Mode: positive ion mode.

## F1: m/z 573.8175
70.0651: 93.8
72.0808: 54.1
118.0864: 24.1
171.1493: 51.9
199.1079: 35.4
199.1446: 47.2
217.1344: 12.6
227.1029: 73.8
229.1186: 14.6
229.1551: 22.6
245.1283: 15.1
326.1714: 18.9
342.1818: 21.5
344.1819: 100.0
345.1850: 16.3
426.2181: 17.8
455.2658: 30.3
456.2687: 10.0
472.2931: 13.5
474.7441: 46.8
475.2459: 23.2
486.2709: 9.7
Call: Fragments with one fitting formula: 171.1493 C9H19N2O+, 118.0864 C5H12NO2+, 72.0808 C4H10N+, 70.0651 C4H8N+. Often a marker: 70.0651 (proline immonium); isomers are possible. RT = 18.2 min

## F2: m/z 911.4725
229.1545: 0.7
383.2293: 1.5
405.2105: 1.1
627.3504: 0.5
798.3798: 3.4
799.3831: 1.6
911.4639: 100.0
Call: Best ion formula, uncertain: C46H64N8NaO10+. RT = 18.5 min.
Possible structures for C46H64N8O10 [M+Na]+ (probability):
- CCC(C)C(NC(=O)C1CCCN1C(=O)CNC(=O)C1CCCN1C(=O)C(Cc1ccccc1)NC(=O)C1CCCN1C(=O)C(Cc1ccc(O)cc1)NC(=O)C(N)C(C)C)C(=O)O 0.28
- CC(C)CC(NC(=O)C1CCCN1C(=O)CNC(=O)C1CCCN1C(=O)C(Cc1ccccc1)NC(=O)C1CCCN1C(=O)C(Cc1ccc(O)cc1)NC(=O)C(N)C(C)C)C(=O)O (in silico) 0.04
- something else 0.68
Peaks:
- 229.1545 = C11H21N2O3+
- 911.4639 = precursor

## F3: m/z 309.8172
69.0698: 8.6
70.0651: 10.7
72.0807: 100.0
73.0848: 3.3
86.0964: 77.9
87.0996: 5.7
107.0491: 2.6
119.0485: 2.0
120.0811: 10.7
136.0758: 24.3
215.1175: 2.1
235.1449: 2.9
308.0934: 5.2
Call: Fragments with one fitting formula: 86.0964 C5H12N+, 72.0807 C4H10N+, 70.0651 C4H8N+, 69.0698 C5H9+. Often a marker: 86.0964 (leucine or isoleucine immonium); isomers are possible. RT = 18.7 min

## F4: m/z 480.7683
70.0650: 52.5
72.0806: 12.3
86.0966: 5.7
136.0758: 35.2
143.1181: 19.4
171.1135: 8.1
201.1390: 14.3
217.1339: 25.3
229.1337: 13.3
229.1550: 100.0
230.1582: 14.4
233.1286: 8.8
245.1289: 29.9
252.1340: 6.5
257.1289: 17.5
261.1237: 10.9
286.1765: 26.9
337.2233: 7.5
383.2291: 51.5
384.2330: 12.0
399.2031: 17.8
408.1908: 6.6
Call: Fragments with one fitting formula: 171.1135 C8H15N2O2+, 143.1181 C7H15N2O+, 136.0758 C8H10NO+, 86.0966 C5H12N+, 72.0806 C4H10N+, 70.0650 C4H8N+. Often a marker: 136.0758 (tyrosine immonium), 70.0650 (proline immonium); isomers are possible. RT = 18.3 min

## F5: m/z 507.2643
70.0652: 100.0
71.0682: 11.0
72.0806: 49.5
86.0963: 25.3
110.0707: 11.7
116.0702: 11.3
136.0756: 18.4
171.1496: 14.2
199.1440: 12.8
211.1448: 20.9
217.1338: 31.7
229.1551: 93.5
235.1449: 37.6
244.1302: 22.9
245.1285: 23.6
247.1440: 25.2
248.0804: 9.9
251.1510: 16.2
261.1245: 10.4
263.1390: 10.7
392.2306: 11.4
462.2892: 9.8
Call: Fragments with one fitting formula: 171.1496 C9H19N2O+, 136.0756 C8H10NO+, 116.0702 C5H10NO2+, 86.0963 C5H12N+, 72.0806 C4H10N+, 70.0652 C4H8N+. Often a marker: 136.0756 (tyrosine immonium), 86.0963 (leucine or isoleucine immonium), 70.0652 (proline immonium); isomers are possible. RT = 18.7 min

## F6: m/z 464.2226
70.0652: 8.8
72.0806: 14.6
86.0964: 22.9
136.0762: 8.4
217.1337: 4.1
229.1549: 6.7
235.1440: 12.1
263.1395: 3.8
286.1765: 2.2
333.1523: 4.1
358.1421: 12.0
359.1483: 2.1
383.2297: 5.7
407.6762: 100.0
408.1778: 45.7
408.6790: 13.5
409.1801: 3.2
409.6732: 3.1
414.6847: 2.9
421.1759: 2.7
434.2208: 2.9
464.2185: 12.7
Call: Fragments with one fitting formula: 136.0762 C8H10NO+, 86.0964 C5H12N+, 72.0806 C4H10N+, 70.0652 C4H8N+. Often a marker: 86.0964 (leucine or isoleucine immonium); isomers are possible. RT = 18.6 min

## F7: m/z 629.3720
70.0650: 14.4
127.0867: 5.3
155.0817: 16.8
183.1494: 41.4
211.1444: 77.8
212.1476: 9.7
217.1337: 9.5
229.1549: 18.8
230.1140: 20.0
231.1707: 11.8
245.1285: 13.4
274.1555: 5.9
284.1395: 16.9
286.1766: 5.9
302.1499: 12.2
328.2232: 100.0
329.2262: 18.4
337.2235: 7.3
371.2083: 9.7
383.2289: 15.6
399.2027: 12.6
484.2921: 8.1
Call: Tentatively CCC(C)C(NC(=O)C1CCCN1C(=O)C(Cc1ccccc1)NC(=O)C1CCCN1C(=O)CN)C(=O)NC(C(=O)O)C(C)C or a related isomer (C32H48N6O7, [M+H]+). Class: Polypeptides. RT = 17.8 min.
Possible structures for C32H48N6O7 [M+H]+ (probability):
- CCC(C)C(NC(=O)C1CCCN1C(=O)C(Cc1ccccc1)NC(=O)C1CCCN1C(=O)CN)C(=O)NC(C(=O)O)C(C)C 0.42
- CC(C)CC(NC(=O)C1CCCN1C(=O)C(Cc1ccccc1)NC(=O)C1CCCN1C(=O)CN)C(=O)NC(C(=O)O)C(C)C (in silico) 0.07
- something else 0.51
Peaks:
- 70.0650 = C4H8N+
- 127.0867 = C6H11N2O+
- 155.0817 = C7H11N2O2+
- 183.1494 = C10H19N2O+
- 211.1444 = C11H19N2O2+
- 217.1337 = C13H17N2O+
- 229.1549 = C11H21N2O3+
- 230.1140 = C9H16N3O4+
- 231.1707 = C11H23N2O3+
- 245.1285 = C14H17N2O2+
- 274.1555 = C15H20N3O2+
- 284.1395 = C16H18N3O2+
- 286.1766 = C13H24N3O4+
- 302.1499 = C16H20N3O3+
- 328.2232 = C16H30N3O4+
- 383.2289 = C18H31N4O5+
- 399.2027 = C21H27N4O4+
- 484.2921 = C26H38N5O4+

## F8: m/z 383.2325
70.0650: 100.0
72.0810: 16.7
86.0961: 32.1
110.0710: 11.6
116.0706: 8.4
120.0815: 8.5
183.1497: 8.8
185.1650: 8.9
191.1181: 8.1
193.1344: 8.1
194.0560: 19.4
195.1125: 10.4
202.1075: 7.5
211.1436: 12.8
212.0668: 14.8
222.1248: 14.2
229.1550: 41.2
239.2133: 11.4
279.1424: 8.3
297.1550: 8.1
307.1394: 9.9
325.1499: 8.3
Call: Best ion formula, uncertain: C18H31N4O5+. RT = 18.5 min.
Peaks:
- 70.0650 = C4H8N+
- 72.0810 = C4H10N+
- 86.0961 = C5H12N+
- 110.0710 = C5H8N3+
- 116.0706 = C5H10NO2+
- 120.0815 = C8H10N+
- 183.1497 = C10H19N2O+
- 185.1650 = C10H21N2O+
- 191.1181 = C11H15N2O+
- 193.1344 = C11H17N2O+
- 194.0560 = C8H8N3O3+
- 195.1125 = C10H15N2O2+
- 202.1075 = C9H16NO4+
- 211.1436 = C11H19N2O2+
- 212.0668 = C8H10N3O4+
- 222.1248 = C11H16N3O2+
- 229.1550 = C11H21N2O3+
- 297.1550 = C13H21N4O4+
- 325.1499 = C14H21N4O5+

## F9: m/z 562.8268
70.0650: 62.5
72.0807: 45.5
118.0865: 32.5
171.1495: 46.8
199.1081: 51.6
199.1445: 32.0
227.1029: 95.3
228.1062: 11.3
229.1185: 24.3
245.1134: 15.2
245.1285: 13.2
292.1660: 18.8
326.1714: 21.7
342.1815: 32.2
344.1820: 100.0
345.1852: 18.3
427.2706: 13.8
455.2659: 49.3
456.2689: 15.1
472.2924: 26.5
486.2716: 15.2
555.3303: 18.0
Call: Fragments with one fitting formula: 171.1495 C9H19N2O+, 118.0865 C5H12NO2+, 72.0807 C4H10N+, 70.0650 C4H8N+. Often a marker: 70.0650 (proline immonium); isomers are possible. RT = 18.1 min

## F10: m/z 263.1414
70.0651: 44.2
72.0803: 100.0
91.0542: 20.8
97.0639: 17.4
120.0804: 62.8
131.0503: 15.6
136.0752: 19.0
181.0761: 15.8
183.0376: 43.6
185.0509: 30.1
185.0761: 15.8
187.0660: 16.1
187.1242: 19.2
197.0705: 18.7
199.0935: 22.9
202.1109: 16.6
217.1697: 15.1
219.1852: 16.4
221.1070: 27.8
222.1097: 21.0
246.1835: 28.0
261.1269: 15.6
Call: Ion C14H19N2O3+, likely [M+H]+ of C14H18N2O3; structure open. RT = 18.6 min

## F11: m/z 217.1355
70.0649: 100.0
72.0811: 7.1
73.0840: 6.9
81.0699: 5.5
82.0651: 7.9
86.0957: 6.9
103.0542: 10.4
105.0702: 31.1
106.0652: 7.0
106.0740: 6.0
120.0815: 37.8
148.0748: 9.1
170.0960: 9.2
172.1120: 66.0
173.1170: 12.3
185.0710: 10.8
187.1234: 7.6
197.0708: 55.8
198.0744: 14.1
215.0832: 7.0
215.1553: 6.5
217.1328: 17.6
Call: Ion C13H17N2O+, likely [M+H]+ of C13H16N2O; structure open. RT = 18.0 min.
Peaks:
- 70.0649 = C4H8N+
- 72.0811 = C4H10N+
- 81.0699 = C6H9+
- 82.0651 = C5H8N+
- 86.0957 = C5H12N+
- 103.0542 = C8H7+
- 105.0702 = C8H9+
- 106.0652 = C7H8N+
- 120.0815 = C8H10N+
- 170.0960 = C12H12N+
- 172.1120 = C12H14N+
- 187.1234 = C12H15N2+
- 217.1328 = precursor

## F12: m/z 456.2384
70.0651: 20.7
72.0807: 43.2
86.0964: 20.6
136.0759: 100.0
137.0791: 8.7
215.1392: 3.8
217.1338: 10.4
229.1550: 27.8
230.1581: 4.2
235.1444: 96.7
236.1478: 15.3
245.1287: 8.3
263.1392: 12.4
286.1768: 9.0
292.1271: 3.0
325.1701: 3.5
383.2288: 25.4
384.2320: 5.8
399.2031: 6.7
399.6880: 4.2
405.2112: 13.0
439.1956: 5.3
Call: Fragments with one fitting formula: 136.0759 C8H10NO+, 86.0964 C5H12N+, 72.0807 C4H10N+, 70.0651 C4H8N+. Often a marker: 136.0759 (tyrosine immonium), 86.0964 (leucine or isoleucine immonium), 70.0651 (proline immonium); isomers are possible. RT = 18.6 min

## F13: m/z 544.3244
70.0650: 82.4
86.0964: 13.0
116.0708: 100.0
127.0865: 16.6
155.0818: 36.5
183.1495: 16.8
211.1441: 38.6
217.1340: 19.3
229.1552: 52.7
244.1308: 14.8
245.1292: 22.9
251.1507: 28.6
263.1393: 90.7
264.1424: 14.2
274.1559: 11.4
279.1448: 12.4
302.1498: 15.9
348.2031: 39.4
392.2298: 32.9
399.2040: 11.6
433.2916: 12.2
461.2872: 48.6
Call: Fragments with one fitting formula: 155.0818 C7H11N2O2+, 127.0865 C6H11N2O+, 116.0708 C5H10NO2+, 86.0964 C5H12N+, 70.0650 C4H8N+. Often a marker: 70.0650 (proline immonium); isomers are possible. RT = 18.2 min

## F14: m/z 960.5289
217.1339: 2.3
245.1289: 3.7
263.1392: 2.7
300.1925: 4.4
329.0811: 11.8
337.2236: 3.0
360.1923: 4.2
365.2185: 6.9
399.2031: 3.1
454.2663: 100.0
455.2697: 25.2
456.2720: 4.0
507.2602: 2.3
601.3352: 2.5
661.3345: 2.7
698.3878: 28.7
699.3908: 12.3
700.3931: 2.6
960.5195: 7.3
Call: Ion C49H70N9O11+, likely [M+H]+ of C49H69N9O11; structure open. RT = 18.1 min.
Peaks:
- 698.3878 = C35H52N7O8+
- 960.5195 = precursor

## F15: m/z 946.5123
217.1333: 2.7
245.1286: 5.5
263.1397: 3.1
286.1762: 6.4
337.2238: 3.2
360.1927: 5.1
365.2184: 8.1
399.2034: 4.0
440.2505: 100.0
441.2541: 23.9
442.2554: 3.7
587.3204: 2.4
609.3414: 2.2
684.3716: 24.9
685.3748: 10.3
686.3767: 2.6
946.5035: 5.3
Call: Ion C48H68N9O11+, likely [M+H]+ of C48H67N9O11; structure open. RT = 17.8 min.
Peaks:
- 245.1286 = C14H17N2O2+
- 286.1762 = C13H24N3O4+
- 946.5035 = precursor

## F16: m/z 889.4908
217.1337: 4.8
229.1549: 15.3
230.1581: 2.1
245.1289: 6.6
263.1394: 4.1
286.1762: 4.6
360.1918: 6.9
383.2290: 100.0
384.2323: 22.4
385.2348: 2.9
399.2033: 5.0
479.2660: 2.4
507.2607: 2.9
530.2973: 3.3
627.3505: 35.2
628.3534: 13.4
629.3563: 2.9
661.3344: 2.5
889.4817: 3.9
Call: Tentatively CCC(C)C(NC(=O)C1CCCN1C(=O)CNC(=O)C1CCCN1C(=O)C(Cc1ccccc1)NC(=O)C1CCCN1C(=O)C(Cc1ccc(O)cc1)NC(=O)C(N)C(C)C)C(=O)O or a related isomer (C46H64N8O10, [M+H]+). Class: Carboxylic acids and derivatives. RT = 18.4 min.
Possible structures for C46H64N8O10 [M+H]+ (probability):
- CCC(C)C(NC(=O)C1CCCN1C(=O)CNC(=O)C1CCCN1C(=O)C(Cc1ccccc1)NC(=O)C1CCCN1C(=O)C(Cc1ccc(O)cc1)NC(=O)C(N)C(C)C)C(=O)O 0.38
- something else 0.62
Peaks:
- 217.1337 = C13H17N2O+
- 229.1549 = C11H21N2O3+
- 245.1289 = C14H17N2O2+
- 263.1394 = C14H19N2O3+
- 286.1762 = C13H24N3O4+
- 360.1918 = C19H26N3O4+
- 627.3505 = C32H47N6O7+
- 889.4817 = precursor

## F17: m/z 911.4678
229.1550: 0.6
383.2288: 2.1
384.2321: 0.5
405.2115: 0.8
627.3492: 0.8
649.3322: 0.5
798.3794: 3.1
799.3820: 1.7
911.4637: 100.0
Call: Best ion formula, uncertain: C46H64N8NaO10+. RT = 18.8 min.
Possible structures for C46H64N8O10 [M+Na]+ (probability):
- CCC(C)C(NC(=O)C1CCCN1C(=O)CNC(=O)C1CCCN1C(=O)C(Cc1ccccc1)NC(=O)C1CCCN1C(=O)C(Cc1ccc(O)cc1)NC(=O)C(N)C(C)C)C(=O)O 0.28
- CC(C)CC(NC(=O)C1CCCN1C(=O)CNC(=O)C1CCCN1C(=O)C(Cc1ccccc1)NC(=O)C1CCCN1C(=O)C(Cc1ccc(O)cc1)NC(=O)C(N)C(C)C)C(=O)O (in silico) 0.04
- something else 0.68
Peaks:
- 229.1550 = C11H21N2O3+
- 798.3794 = C40H53N7NaO9+
- 911.4637 = precursor

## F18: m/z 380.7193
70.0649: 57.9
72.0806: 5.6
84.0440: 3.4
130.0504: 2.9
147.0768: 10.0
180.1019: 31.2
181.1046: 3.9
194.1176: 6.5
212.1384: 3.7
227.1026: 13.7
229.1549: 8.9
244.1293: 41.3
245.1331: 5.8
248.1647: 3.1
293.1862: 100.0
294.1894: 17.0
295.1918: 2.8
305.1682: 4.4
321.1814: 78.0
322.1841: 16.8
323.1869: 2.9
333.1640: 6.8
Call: Fragments with one fitting formula: 147.0768 C5H11N2O3+, 72.0806 C4H10N+, 70.0649 C4H8N+. Often a marker: 70.0649 (proline immonium); isomers are possible. RT = 18.7 min

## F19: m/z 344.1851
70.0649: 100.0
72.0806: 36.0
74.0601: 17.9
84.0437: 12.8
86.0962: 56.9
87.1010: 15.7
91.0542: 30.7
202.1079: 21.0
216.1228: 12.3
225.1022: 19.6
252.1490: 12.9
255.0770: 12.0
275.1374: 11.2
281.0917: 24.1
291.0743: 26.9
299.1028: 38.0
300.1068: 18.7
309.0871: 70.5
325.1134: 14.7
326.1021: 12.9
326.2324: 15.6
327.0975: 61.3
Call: Best ion formula, uncertain: C15H26N3O6+. The call may need more than this one scan. RT = 18.2 min.
Peaks:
- 70.0649 = C4H8N+
- 72.0806 = C4H10N+
- 74.0601 = C3H8NO+
- 84.0437 = C4H6NO+
- 86.0962 = C5H12N+
- 91.0542 = C7H7+
- 202.1079 = C9H16NO4+
- 216.1228 = C10H18NO4+
- 225.1022 = C14H13N2O+

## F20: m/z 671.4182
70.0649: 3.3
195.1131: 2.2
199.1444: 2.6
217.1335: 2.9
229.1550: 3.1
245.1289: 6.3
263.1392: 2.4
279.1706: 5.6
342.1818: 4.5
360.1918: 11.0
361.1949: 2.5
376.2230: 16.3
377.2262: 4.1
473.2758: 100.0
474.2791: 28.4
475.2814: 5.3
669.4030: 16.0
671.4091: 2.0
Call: Tentatively CC(C)CC(NC(=O)C(Cc1ccccc1)NC(=O)C1CCCN1C(=O)C1CCCN1C(=O)C(NC(=O)C(N)C(C)C)C(C)C)C(=O)O or a related isomer (C35H54N6O7, [M+H]+). Class: Polypeptides. RT = 18.8 min.
Possible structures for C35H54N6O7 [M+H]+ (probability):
- CC(C)CC(NC(=O)C(Cc1ccccc1)NC(=O)C1CCCN1C(=O)C1CCCN1C(=O)C(NC(=O)C(N)C(C)C)C(C)C)C(=O)O 0.57
- CCC(C)C(NC(=O)C(Cc1ccccc1)NC(=O)C1CCCN1C(=O)C1CCCN1C(=O)C(NC(=O)C(N)C(C)C)C(C)C)C(=O)O (in silico) 0.05
- something else 0.38
Peaks:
- 245.1289 = C14H17N2O2+
- 279.1706 = C15H23N2O3+
- 342.1818 = C19H24N3O3+
- 360.1918 = C19H26N3O4+
- 376.2230 = C20H30N3O4+
- 473.2758 = C25H37N4O5+

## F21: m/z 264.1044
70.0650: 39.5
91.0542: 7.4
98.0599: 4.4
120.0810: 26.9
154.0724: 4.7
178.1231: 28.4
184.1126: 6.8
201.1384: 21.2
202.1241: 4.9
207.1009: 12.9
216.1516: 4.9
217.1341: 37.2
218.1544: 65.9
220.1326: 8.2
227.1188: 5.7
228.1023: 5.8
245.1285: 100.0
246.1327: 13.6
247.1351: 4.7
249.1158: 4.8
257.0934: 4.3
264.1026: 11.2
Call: Fragments with one fitting formula: 120.0810 C8H10N+, 91.0542 C7H7+, 70.0650 C4H8N+. Often a marker: 120.0810 (phenylalanine immonium), 70.0650 (proline immonium); isomers are possible. RT = 18.0 min

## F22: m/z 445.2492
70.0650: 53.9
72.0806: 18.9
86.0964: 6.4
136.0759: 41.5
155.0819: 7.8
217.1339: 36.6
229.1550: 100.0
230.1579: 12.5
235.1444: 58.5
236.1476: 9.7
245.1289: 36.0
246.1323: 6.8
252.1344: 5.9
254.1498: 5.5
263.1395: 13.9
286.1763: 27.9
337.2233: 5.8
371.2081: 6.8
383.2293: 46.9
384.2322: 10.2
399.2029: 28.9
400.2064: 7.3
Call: Neutral losses: C2H6O to 399.2029. Fragments with one fitting formula: 155.0819 C7H11N2O2+, 136.0759 C8H10NO+, 86.0964 C5H12N+, 72.0806 C4H10N+, 70.0650 C4H8N+. Often a marker: 136.0759 (tyrosine immonium), 70.0650 (proline immonium); isomers are possible. Ranked ion formulas (unconfirmed): C23H33N4O5+ (score 0.43, explains 90%). RT = 18.4 min

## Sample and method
MS platform: maXis
Preparation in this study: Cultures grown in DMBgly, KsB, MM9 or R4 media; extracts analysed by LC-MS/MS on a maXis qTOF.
Sample metadata: run type: medium control; medium: MM9
Data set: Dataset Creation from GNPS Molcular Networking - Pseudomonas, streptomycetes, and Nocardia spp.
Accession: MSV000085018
